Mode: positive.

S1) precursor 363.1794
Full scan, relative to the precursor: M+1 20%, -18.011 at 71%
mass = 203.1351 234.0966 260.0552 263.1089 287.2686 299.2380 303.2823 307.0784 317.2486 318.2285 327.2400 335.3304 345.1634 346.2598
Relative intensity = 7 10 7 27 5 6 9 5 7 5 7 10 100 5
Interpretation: Best ion formula, uncertain: C20H27O6+. RT = 41.3 min CE 35.

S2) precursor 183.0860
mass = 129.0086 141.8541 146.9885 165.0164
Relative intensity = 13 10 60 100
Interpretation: Reads as inorganic or metal-containing ion. This scan alone may not settle the call. RT = 40.9 min CE 35.

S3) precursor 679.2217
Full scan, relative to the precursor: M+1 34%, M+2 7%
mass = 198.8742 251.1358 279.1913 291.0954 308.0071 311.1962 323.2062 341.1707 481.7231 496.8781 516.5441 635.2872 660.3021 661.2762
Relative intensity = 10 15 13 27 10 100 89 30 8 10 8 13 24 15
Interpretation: Best ion formula, uncertain: C30H40NaO16+. This scan alone may not settle the call. RT = 39.6 min CE 35.

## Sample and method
Listed for the study as a whole: Petroselinum crispum, blank sample
Acquired on: LTQ-FT (Thermo Fisher Scientific)
Run details: cultivar: Paramount; organism: Petroselinum crispum; tissue: root; treatment: cultivation shelf grown
Data set: LC-MS analysis of parsley
